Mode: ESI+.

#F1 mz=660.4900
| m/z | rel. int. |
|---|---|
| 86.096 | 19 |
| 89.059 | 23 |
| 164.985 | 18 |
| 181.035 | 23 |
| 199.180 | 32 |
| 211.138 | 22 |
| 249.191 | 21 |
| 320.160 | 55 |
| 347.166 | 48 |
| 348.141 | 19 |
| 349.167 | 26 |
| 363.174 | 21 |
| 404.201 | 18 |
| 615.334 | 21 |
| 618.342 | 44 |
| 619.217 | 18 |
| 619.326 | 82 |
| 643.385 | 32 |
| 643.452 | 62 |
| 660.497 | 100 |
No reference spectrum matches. No confident formula. By mass alone: 89.059 C4H9O2+, 86.096 C5H12N+. Often a marker: 89.059 (polyethylene glycol unit), 86.096 (leucine or isoleucine immonium); isomers are possible. It comes off at 5.3 min.

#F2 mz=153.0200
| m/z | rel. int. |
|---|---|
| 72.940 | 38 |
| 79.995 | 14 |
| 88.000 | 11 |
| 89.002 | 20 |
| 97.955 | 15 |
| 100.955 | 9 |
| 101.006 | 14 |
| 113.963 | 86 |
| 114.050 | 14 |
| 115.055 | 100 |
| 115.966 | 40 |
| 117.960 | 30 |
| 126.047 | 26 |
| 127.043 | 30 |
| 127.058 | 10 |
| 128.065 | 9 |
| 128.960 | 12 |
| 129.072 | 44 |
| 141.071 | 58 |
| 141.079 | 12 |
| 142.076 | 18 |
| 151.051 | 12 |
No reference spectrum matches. No confident formula. It comes off at 5.4 min.

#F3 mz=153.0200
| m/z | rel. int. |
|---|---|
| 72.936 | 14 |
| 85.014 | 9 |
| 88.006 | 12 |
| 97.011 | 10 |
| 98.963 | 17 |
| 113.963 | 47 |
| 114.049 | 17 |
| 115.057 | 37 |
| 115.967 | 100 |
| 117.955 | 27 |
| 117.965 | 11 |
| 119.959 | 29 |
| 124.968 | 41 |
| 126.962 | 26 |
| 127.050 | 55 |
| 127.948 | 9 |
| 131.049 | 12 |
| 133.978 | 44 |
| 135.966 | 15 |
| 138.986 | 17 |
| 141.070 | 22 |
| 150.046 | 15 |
Reads as inorganic or metal-containing ion. It comes off at 5.4 min.

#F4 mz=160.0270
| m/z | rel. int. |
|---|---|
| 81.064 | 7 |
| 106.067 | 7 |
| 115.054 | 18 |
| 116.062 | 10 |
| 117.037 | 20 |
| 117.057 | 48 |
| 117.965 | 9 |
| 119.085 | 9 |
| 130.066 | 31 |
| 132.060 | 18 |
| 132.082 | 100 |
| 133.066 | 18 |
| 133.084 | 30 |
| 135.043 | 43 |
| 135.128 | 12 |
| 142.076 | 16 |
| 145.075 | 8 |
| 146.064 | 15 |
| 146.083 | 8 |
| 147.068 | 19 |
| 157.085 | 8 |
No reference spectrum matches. No confident formula. It comes off at 5.5 min.

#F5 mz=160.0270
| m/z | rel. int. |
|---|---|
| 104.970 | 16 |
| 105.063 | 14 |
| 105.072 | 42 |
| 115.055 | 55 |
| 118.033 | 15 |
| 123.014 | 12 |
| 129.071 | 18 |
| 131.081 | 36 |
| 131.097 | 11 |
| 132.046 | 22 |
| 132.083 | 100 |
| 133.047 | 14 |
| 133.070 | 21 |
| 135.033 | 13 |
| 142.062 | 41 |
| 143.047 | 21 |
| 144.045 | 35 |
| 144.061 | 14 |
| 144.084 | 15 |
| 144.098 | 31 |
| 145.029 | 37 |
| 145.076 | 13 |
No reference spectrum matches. No confident formula. It comes off at 5.5 min.

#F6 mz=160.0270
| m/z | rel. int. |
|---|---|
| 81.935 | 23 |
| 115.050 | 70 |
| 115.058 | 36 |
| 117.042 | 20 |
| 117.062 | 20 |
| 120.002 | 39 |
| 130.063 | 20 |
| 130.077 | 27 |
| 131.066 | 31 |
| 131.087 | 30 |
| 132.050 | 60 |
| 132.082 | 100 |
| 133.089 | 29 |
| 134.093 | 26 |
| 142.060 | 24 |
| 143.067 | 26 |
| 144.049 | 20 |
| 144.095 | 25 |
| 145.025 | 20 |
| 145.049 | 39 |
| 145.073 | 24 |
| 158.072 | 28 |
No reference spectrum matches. No confident formula. It comes off at 5.5 min.

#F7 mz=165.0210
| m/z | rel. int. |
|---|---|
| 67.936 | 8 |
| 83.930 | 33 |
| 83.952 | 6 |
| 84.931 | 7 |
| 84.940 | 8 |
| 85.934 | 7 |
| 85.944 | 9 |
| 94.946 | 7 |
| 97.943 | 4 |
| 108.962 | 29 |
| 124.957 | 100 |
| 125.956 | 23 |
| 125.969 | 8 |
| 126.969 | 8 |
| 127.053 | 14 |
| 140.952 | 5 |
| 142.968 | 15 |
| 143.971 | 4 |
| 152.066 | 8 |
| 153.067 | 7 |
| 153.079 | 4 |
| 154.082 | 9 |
Reads as inorganic or metal-containing ion. It comes off at 5.5 min.

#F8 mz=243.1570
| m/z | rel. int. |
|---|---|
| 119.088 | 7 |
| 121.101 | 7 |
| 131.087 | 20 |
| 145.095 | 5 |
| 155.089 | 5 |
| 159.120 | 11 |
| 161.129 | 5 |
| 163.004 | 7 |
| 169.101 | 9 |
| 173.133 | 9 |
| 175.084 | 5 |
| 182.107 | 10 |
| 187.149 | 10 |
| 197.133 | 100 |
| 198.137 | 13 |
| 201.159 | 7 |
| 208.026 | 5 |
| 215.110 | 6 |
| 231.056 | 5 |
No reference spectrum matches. No confident formula. It comes off at 5.6 min.

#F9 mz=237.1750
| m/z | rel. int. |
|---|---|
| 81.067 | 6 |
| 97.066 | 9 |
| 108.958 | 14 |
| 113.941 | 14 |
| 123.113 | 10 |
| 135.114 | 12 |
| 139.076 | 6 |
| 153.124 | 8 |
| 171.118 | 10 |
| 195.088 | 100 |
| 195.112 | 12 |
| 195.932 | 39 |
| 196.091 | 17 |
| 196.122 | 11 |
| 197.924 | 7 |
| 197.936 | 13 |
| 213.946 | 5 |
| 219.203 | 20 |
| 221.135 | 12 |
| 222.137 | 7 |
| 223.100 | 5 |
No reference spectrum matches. No confident formula. It comes off at 5.7 min.

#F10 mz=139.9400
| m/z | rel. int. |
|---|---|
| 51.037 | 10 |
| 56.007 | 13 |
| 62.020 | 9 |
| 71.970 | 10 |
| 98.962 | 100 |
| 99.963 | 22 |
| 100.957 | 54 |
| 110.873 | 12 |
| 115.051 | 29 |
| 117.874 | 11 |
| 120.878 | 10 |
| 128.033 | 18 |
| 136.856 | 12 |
Reads as inorganic or metal-containing ion. It comes off at 5.8 min.

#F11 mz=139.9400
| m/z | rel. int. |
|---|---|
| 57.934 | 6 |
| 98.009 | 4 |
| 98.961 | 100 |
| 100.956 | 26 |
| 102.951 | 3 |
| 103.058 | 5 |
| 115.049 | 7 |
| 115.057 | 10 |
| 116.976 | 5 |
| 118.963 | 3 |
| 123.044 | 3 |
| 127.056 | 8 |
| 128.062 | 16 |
Reads as inorganic or metal-containing ion. It comes off at 5.8 min.

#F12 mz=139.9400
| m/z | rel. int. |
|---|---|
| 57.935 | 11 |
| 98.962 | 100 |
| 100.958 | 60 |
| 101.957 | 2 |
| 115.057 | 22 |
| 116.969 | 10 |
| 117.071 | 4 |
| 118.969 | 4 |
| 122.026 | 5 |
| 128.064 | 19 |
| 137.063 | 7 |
Reads as inorganic or metal-containing ion. It comes off at 5.8 min.

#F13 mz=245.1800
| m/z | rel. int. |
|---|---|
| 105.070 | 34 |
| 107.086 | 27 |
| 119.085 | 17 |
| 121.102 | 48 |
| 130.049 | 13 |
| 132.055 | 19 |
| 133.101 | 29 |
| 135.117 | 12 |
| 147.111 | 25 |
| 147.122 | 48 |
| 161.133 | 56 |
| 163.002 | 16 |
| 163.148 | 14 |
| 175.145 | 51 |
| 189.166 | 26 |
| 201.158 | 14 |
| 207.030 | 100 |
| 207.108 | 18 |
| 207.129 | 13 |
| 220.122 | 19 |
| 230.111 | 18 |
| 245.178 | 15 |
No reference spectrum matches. No confident formula. It comes off at 5.9 min.

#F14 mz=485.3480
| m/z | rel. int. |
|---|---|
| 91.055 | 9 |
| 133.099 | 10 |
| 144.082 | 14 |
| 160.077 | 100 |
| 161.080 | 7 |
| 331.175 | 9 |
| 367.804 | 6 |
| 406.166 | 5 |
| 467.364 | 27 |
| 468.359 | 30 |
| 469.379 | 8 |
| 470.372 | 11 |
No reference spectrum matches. No confident formula. By mass alone: 144.082 C10H10N+, 91.055 C7H7+. It comes off at 5.9 min.

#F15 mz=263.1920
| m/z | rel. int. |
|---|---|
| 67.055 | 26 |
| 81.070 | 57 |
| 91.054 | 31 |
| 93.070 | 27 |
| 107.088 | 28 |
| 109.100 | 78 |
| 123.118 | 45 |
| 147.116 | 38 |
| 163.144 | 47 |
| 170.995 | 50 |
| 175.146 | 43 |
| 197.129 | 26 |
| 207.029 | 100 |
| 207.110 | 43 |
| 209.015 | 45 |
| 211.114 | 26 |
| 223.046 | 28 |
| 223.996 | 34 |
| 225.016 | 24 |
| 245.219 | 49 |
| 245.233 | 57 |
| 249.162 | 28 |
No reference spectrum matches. No confident formula. It comes off at 5.9 min.

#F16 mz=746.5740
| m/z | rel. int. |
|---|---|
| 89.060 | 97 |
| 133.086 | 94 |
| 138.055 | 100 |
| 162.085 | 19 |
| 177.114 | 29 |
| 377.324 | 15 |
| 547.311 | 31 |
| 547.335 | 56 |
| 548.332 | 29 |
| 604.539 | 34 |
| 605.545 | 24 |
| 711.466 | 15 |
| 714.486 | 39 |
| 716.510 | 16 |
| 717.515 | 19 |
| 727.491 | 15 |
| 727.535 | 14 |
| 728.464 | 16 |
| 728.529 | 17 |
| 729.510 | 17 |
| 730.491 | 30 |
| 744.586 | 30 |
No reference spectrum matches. No confident formula. By mass alone: 138.055 C7H8NO2+, 133.086 C6H13O3+, 89.060 C4H9O2+. Often a marker: 133.086 (polyethylene glycol unit), 89.060 (polyethylene glycol unit); isomers are possible. It comes off at 5.9 min.

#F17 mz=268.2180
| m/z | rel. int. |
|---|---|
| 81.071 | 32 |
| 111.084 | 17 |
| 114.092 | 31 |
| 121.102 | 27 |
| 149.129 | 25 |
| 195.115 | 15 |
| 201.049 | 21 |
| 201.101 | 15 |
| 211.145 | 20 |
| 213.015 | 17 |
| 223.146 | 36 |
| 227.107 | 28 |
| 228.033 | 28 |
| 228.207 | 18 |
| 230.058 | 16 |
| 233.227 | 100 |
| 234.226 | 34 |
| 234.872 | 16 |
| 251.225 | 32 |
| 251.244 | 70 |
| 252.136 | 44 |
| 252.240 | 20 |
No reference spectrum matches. No confident formula. It comes off at 5.9 min.

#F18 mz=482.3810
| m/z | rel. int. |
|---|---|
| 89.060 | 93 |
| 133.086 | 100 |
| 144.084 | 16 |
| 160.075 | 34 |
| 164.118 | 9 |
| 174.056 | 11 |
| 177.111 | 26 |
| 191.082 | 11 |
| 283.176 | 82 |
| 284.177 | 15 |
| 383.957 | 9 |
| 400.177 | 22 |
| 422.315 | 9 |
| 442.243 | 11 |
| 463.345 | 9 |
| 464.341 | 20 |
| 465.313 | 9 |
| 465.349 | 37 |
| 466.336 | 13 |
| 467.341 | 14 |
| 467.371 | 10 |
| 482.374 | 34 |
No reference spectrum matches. No confident formula. By mass alone: 164.118 C9H14N3+, 89.060 C4H9O2+. Often a marker: 89.060 (polyethylene glycol unit); isomers are possible. It comes off at 6.0 min.

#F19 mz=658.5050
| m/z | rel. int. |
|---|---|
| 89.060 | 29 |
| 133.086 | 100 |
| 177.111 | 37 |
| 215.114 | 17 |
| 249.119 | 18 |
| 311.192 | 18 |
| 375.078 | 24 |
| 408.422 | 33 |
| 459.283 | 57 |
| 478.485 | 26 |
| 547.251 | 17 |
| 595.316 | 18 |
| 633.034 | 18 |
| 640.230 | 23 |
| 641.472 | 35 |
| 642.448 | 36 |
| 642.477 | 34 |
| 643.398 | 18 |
Best ion formula, uncertain: C40H68NO6+. It comes off at 6.0 min.

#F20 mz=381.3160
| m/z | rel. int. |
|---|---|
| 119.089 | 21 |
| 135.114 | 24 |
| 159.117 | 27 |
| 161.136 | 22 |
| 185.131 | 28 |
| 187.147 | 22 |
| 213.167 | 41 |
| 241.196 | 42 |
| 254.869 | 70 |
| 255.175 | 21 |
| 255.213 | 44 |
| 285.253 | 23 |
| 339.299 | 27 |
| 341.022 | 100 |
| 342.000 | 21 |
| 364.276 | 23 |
Reads as siloxane background ion. This scan alone may not settle the call. It comes off at 6.0 min.

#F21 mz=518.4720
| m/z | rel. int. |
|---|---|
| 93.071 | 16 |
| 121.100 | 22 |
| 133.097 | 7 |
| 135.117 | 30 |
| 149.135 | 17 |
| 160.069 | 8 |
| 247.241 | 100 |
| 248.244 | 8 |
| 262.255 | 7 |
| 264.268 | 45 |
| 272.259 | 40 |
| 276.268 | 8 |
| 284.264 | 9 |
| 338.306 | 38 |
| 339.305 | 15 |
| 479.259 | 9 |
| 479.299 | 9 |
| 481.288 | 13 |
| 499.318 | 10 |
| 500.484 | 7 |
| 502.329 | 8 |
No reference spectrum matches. No confident formula. By mass alone: 135.117 C10H15+, 133.097 C5H13N2O2+, 93.071 C7H9+. It comes off at 6.1 min.

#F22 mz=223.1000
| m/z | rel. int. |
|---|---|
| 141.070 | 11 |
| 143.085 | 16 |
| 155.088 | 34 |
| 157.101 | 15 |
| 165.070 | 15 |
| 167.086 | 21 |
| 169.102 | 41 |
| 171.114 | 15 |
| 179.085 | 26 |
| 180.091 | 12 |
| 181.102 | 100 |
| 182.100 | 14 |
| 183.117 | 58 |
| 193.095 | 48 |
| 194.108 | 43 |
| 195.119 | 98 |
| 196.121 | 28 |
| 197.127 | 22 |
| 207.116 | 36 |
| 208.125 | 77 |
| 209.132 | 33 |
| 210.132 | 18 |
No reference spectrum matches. No confident formula. By mass alone: 169.102 C13H13+, 157.101 C12H13+, 143.085 C11H11+. It comes off at 6.2 min.

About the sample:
Organism or sample type: Lecanicillium psalliotae
Instrument: Xevo TQ MS
Study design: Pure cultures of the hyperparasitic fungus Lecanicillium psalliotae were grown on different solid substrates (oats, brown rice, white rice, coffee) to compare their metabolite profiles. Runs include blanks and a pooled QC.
Medium: coffee
Strain: H35
Title: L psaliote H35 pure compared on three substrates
